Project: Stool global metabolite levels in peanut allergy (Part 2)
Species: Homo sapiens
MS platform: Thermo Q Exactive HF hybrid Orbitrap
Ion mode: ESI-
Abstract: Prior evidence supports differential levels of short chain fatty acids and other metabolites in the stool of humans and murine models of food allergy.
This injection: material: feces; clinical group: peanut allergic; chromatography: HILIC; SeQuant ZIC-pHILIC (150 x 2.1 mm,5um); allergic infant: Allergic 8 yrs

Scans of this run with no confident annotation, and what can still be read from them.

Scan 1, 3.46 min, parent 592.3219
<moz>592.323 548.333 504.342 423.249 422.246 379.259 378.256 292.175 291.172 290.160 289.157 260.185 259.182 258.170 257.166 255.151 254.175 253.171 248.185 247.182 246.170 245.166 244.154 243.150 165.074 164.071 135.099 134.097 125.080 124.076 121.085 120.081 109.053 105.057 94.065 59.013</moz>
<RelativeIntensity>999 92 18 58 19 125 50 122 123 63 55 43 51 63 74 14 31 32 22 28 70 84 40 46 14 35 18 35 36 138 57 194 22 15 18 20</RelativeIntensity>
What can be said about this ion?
Ion C33H43N4O6-, likely [M-H]- of C33H44N4O6; structure open. What was isolated is the M+1 isotope of that ion.

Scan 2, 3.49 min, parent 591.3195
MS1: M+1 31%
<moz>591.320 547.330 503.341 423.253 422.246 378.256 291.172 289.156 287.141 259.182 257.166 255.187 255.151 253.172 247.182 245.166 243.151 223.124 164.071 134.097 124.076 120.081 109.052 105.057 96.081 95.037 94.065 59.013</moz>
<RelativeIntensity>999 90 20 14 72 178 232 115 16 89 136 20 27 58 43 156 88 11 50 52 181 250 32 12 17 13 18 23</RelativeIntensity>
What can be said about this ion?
Ion C33H43N4O6-, likely [M-H]- of C33H44N4O6; structure open.
Possible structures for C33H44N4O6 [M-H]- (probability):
  Urobilinogen, CCC1=C(C)C(Cc2[nH]c(Cc3[nH]c(CC4NC(=O)C(C)=C4CC)c(C)c3CCC(=O)O)c(CCC(=O)O)c2C)NC1=O, p=0.30
  other, p=0.70
Fragment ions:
  96.081 = C6H10N-
  109.052 = C4H5N4-
  124.076 = C5H8N4-•
  134.097 = C9H12N-
  164.071 = C9H10NO2-
  223.124 = C15H15N2-
  243.151 = C15H19N2O-
  245.166 = C15H21N2O-
  247.182 = C15H23N2O-
  253.172 = C17H21N2-
  255.151 = C16H19N2O-
  255.187 = C17H23N2-
  257.166 = C16H21N2O-
  259.182 = C16H23N2O-
  287.141 = C16H19N2O3-
  289.156 = C16H21N2O3-
  291.172 = C16H23N2O3-
  378.256 = C24H32N3O-
  422.246 = C25H32N3O3- (C8H11NO3 lost)
  503.341 = C31H43N4O2- (C2O4 lost)
  547.330 = C32H43N4O4- (CO2 lost)
  591.320 = C33H43N4O6- (precursor)

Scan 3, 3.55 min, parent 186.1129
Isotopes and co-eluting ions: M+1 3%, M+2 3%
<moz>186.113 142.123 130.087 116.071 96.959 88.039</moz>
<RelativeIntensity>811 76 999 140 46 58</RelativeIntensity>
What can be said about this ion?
Tentative composition C9H16NO3-. This spectrum alone may not be enough to confirm it.
Fragment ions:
  130.087 = C6H12NO2- (C3H4O lost)
  142.123 = C8H16NO- (CO2 lost)
  186.113 = C9H16NO3- (precursor)

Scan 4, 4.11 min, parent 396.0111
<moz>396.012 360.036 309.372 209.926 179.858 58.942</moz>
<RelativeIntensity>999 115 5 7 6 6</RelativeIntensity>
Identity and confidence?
Tentative composition C12H18Cl3O8-. What was isolated is the M+1 isotope of that ion.

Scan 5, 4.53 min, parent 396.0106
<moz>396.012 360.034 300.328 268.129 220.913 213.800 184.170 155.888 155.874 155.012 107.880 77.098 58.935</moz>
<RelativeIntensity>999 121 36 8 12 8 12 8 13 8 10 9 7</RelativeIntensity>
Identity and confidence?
Tentative composition C12H18Cl3O8-. What was isolated is the M+1 isotope of that ion.

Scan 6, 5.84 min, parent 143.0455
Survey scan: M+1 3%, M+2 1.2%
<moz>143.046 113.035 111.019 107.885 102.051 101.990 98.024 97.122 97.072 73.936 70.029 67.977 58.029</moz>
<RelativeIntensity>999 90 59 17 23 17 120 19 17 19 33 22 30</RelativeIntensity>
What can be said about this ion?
Neutral losses: CH2O to 113.035, CH4O to 111.019, CH3NO to 98.024. No confident formula. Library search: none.

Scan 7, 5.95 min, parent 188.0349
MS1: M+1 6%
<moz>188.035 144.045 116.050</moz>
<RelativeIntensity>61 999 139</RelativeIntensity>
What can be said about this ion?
Ion C10H6NO3-, likely [M-H]- of C10H7NO3; structure open. A better scan would help confirm this.
Possible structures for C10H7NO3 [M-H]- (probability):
  Kynurenic acid, O=C(O)c1cc(=O)c2ccccc2[nH]1, p=0.12
  4-oxo-1H-quinoline-5-carboxylic acid, O=C(O)c1cccc2[nH]ccc(=O)c12, p=0.05
  4-oxo-1H-quinoline-3-carboxylic acid, O=C(O)c1cnc2ccccc2c1O, p=0.05
  O=C(O)c1ccc(O)c2ncccc12, p=0.05
  other, p=0.73
Fragment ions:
  144.045 = C9H6NO- (CO2 lost)
  188.035 = C10H6NO3- (precursor)

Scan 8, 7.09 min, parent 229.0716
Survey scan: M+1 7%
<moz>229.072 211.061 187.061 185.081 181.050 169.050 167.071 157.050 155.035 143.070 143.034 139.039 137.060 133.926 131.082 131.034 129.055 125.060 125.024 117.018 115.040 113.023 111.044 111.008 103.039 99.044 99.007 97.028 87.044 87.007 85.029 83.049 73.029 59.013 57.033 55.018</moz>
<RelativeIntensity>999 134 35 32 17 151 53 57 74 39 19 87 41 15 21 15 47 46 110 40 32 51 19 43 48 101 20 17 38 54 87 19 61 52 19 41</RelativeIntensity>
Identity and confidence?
Neutral losses: H2O to 211.061, C2H2O to 187.061, C2H4O2 to 169.050, C3H2O3 to 143.070. Low-mass fragments fit 115.040 C5H7O3-. No confident formula. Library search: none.

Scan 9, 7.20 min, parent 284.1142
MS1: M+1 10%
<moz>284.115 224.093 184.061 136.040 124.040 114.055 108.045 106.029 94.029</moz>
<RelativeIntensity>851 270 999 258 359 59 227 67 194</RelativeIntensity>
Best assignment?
Tentative composition C13H18NO6-.
Fragment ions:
  136.040 = C7H6NO2- (C6H12O4 lost)
  184.061 = C8H10NO4- (C5H8O2 lost)
  224.093 = C11H14NO4- (C2H4O2 lost)
  284.115 = C13H18NO6- (precursor)

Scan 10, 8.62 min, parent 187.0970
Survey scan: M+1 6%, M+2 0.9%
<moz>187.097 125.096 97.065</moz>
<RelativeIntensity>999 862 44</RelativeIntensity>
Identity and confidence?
Tentative composition C9H15O4-. This spectrum alone may not be enough to confirm it.
Possible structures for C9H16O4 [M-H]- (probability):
  Azelaic acid, O=C(O)CCCCCCCC(=O)O, p=0.19
  3,4-dimethylheptanedioic acid, CC(CCC(=O)O)C(C)CC(=O)O, p=0.06
  other, p=0.75
Fragment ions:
  125.096 = C8H13O- (CH2O3 lost)
  187.097 = C9H15O4- (precursor)

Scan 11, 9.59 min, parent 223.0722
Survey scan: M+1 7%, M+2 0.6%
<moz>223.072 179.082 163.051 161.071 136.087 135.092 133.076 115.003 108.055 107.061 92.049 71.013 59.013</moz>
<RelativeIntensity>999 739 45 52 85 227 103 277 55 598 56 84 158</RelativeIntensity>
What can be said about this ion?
Tentative composition C10H11N2O4-.

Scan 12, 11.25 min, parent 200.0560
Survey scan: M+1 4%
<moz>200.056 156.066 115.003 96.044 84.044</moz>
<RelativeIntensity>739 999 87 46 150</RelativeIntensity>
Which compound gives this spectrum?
Tentative composition C8H10NO5-.
Fragment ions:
  156.066 = C7H10NO3- (CO2 lost)
  200.056 = C8H10NO5- (precursor)

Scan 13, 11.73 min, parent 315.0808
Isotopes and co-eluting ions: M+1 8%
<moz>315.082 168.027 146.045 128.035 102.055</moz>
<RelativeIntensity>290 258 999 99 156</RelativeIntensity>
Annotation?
Formula candidates: C8H19N4O5S2- (96% of fragment height). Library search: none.
